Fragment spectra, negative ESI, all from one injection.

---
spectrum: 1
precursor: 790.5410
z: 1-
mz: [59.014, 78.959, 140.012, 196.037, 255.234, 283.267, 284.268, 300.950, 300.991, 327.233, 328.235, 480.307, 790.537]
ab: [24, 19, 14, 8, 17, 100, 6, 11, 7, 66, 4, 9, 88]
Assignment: The ion is C45H77NO8P-. Likely class: Glycerophospholipids. Observed at 9.3 min. Energy setting: 28.
Peak assignments: m/z 59.014 C2H3O2- | m/z 78.959 O3P- | m/z 140.012 C2H7NO4P- | m/z 255.234 C16H31O2- | m/z 327.233 C22H31O2- | m/z 790.537 C45H77NO8P- precursor

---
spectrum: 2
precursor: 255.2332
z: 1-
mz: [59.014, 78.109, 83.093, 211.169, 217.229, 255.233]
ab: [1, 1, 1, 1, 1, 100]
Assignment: Ion formula probably C16H31O2-. Possibly formed in the source. Observed at 9.4 min. Energy setting: 28.

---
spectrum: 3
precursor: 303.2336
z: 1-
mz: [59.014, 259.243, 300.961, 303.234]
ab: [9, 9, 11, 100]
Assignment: Ion formula probably C20H31O2-. Likely class: Fatty Acyls. Possibly formed in the source. Observed at 9.4 min. Energy setting: 28.
Peak assignments: m/z 59.014 C2H3O2- | m/z 259.243 C19H31- loss of CO2 | m/z 303.234 C20H31O2- precursor

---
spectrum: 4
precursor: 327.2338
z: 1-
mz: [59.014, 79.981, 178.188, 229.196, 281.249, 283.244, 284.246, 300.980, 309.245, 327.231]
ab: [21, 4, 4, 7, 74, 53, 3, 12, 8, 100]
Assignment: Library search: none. No confident formula. Mass differences fit CO2 to 283.244. By mass alone: 59.014 C2H3O2-. Observed at 9.5 min. Energy setting: 28.

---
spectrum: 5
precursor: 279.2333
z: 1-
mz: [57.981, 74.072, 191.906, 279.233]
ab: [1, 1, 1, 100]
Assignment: Ion formula probably C18H31O2-. Possibly formed in the source. Observed at 9.5 min. Energy setting: 28.

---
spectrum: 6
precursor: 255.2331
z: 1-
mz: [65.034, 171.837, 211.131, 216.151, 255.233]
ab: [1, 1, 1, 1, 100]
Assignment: Ion formula probably C16H31O2-. Possibly formed in the source. Observed at 9.5 min. Energy setting: 28.

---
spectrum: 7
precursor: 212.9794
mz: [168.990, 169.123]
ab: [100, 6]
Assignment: Tentatively PFBA, O=C(O)C(F)(F)C(F)(F)C(F)(F)F (C4HF7O2, [M-H]-). Likely class: Alkyl halides. Observed at 9.6 min. Energy setting: 28.
Peak assignments: m/z 168.990 C3F7- loss of CO2
Ranked candidates for C4HF7O2 [M-H]-: PFBA, O=C(O)C(F)(F)C(F)(F)C(F)(F)F: 57% | something else: 43%

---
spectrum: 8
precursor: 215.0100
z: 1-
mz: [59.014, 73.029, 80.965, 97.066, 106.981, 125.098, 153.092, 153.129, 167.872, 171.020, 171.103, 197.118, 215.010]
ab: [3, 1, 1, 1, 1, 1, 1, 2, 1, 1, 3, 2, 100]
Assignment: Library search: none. No confident formula. Mass differences fit CO2 to 171.020. By mass alone: 73.029 C3H5O2-, 59.014 C2H3O2-. Observed at 9.6 min. Energy setting: 28.

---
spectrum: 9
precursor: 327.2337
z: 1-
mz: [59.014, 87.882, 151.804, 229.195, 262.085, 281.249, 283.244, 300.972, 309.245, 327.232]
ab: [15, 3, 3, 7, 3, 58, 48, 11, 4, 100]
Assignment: The ion is C22H31O2-. Possibly formed in the source. Observed at 9.6 min. Energy setting: 28.

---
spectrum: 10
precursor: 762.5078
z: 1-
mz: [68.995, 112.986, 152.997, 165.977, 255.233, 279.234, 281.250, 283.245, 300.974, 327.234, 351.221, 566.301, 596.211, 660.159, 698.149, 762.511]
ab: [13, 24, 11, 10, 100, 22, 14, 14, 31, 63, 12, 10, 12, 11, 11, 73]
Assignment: Likely formula C43H74NO8P ([M-H]-, ion C43H73NO8P-). Likely class: Glycerophospholipids. Observed at 9.7 min. Energy setting: 28.
Peak assignments: m/z 152.997 C3H6O5P- | m/z 255.233 C16H31O2- | m/z 279.234 C18H31O2- | m/z 327.234 C22H31O2- | m/z 351.221 C23H29NO2-• | m/z 762.511 C43H73NO8P- precursor

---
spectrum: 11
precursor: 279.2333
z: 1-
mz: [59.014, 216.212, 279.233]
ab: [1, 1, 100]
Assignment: The ion is C18H31O2-. This scan alone may not settle the call. Observed at 9.7 min. Energy setting: 28.

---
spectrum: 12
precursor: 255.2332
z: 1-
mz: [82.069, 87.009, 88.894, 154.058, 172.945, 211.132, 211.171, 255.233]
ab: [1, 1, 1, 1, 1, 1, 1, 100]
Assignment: The ion is C16H31O2-. Possibly formed in the source. Observed at 9.7 min. Energy setting: 28.

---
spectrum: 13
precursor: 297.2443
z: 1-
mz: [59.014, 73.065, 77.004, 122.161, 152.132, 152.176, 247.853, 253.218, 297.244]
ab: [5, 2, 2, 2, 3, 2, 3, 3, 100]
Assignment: Ion formula probably C18H33O3-. Observed at 9.7 min. Energy setting: 28.
Peak assignments: m/z 59.014 C2H3O2- | m/z 73.065 C4H9O- | m/z 253.218 C16H29O2- loss of C2H4O | m/z 297.244 C18H33O3- precursor

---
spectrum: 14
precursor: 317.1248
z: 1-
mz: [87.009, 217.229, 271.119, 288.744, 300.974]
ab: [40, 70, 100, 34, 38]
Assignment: The ion is C14H21O8-. Observed at 9.7 min. Energy setting: 28.

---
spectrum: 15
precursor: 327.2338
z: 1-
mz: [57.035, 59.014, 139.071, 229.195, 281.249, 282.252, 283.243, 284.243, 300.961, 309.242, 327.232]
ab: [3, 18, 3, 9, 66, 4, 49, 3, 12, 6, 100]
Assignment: The ion is C22H31O2-. Possibly formed in the source. Observed at 9.8 min. Energy setting: 28.

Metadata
Species: Mus musculus
Mass spectrometer: Thermo Q Exactive HF hybrid Orbitrap
Material: liver
Medium: standard chow diet
Title: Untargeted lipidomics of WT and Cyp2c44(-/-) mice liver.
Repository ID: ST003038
